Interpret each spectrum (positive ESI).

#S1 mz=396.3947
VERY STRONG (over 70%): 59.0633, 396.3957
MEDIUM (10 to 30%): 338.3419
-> Ion formula probably C24H50N3O+. This ion alone may not settle the call. Much of the strong signal is not assigned to this ion. RT 4.5 min.

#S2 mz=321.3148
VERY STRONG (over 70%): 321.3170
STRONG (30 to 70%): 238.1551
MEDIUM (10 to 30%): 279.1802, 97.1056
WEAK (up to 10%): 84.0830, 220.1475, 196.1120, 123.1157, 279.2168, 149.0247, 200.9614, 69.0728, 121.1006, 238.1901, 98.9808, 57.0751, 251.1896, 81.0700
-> Composition C22H41O+; not identified further. This scan alone may not settle the call. RT 4.5 min.

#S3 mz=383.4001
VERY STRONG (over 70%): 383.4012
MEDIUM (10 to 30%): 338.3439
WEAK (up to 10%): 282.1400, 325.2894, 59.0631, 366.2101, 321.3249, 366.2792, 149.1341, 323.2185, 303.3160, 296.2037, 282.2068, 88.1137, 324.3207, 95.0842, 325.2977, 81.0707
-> Ion formula probably C24H51N2O+. This scan alone may not settle the call. Estimated probability 0.88. RT 4.4 min.
Peaks:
- 81.0707: C6H9+
- 338.3439: C22H44NO+
- 383.4012: C24H51N2O+ (precursor)

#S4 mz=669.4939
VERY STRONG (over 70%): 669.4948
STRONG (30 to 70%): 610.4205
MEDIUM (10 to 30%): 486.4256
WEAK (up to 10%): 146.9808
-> Tentatively the lipid SM 30:1;O2 (C35H71N2O6P, [M+Na]+). Estimated probability 0.54. RT 4.3 min.
Peaks:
- 610.4205: C32H62NNaO6P+
- 669.4948: C35H71N2NaO6P+ (precursor)

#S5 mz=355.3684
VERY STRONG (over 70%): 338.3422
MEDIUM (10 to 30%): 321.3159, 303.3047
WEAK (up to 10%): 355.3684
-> Ion formula probably C22H47N2O+. Estimated probability 0.81. RT 4.5 min.
Peaks:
- 338.3422: C22H44NO+
- 355.3684: C22H47N2O+ (precursor)

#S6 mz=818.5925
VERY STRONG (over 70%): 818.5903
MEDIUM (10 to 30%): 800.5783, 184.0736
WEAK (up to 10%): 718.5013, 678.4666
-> Likely formula C44H84NO10P ([M+H]+, ion C44H85NO10P+). Likely class: Glycerophospholipids. Estimated probability 0.80. RT 4.3 min.
Peaks:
- 184.0736: C5H15NO4P+
- 718.5013: C38H73NO9P+
- 800.5783: C44H83NO9P+
- 818.5903: C44H85NO10P+ (precursor)

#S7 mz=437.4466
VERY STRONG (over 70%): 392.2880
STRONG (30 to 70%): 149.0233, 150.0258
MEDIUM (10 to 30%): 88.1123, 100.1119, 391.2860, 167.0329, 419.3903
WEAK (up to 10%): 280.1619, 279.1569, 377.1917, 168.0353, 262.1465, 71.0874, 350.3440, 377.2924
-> Ion formula probably C28H57N2O+. This scan alone may not settle the call. RT 4.5 min.

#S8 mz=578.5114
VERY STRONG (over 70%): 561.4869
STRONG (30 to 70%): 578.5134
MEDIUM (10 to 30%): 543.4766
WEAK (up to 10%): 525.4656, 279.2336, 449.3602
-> Likely formula C36H64O4 ([M+NH4]+, ion C36H68NO4+). Likely class: Fatty Acyls. Estimated probability 0.87. RT 4.4 min.
Ranked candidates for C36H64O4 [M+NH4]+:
- 30% CCCCCCC1C=CC(CCCCCCCC(=O)O)C(C=CCCCCCCCC(=O)O)C1CCCCCC
- 13% CCCCCC=CCC1C(CCCCCC)C=CC(CCCCCCCC(=O)O)C1CCCCCCCC(=O)O
- 9% CCCCCC1C=CC(CCCCCCCCC(=O)O)C(C=CCCCCCCCCC(=O)O)C1CCCCC
- 48% other
Peaks:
- 525.4656: C36H61O2+
- 543.4766: C36H63O3+
- 561.4869: C36H65O4+
- 578.5134: C36H68NO4+ (precursor)

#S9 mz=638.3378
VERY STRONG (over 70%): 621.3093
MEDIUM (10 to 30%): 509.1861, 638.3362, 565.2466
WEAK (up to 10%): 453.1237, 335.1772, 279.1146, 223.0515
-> Ion formula probably C33H54NO7P2+. Estimated probability 0.59. RT 4.7 min.
Ranked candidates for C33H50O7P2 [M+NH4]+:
- 39% CC(C)(C)c1ccc(OP2OCC3(CO2)COP(=O)(Oc2ccc(C(C)(C)C)cc2C(C)(C)C)OC3)c(C(C)(C)C)c1
- 61% other
Peaks:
- 453.1237: C21H27O7P2+
- 509.1861: C25H35O7P2+
- 621.3093: C33H51O7P2+
- 638.3362: C33H54NO7P2+ (precursor)

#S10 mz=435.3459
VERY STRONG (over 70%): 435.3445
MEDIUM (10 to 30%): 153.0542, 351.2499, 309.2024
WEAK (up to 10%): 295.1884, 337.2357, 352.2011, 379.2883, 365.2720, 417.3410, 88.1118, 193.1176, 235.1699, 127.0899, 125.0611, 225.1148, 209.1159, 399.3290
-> By mass alone: 125.0611 C7H9O2+, 88.1118 C5H14N+. RT 4.5 min.

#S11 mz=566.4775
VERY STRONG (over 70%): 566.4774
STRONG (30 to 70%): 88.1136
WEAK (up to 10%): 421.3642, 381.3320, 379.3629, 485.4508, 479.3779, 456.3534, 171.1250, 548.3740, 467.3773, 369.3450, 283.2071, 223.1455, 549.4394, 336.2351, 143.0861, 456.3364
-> Ion formula probably C34H64NO5+. This scan alone may not settle the call. RT 4.4 min.

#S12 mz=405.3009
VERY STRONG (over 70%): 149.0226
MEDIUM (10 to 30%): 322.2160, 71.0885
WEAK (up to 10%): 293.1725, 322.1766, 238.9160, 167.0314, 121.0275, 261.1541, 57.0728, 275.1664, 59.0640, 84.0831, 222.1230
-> Composition C25H41O4+; not identified further. This scan alone may not settle the call. RT 4.3 min.

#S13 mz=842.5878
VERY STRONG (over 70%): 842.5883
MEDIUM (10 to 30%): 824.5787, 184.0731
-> Tentatively the lipid PC O-38:5;O3 (C46H84NO10P, [M+H]+). Estimated probability 0.59. RT 4.6 min.
Peaks:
- 184.0731: C5H15NO4P+
- 824.5787: C46H83NO9P+
- 842.5883: C46H85NO10P+ (precursor)

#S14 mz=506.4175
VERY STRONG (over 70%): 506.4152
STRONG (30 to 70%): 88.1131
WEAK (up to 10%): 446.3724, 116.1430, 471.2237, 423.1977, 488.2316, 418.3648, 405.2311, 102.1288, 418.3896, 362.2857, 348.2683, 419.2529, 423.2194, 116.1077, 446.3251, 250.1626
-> By mass alone: 116.1430 C7H18N+, 88.1131 C5H14N+. RT 4.6 min.

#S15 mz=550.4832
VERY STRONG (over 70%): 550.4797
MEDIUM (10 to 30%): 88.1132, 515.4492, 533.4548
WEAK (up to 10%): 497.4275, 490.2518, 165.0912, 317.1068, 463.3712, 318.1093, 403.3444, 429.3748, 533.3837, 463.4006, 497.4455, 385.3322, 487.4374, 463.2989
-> Mass differences fit H2O + NH3 to 515.4492. By mass alone: 88.1132 C5H14N+. RT 4.3 min.

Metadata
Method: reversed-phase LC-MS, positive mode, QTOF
Run type: pooled QC
Dataset: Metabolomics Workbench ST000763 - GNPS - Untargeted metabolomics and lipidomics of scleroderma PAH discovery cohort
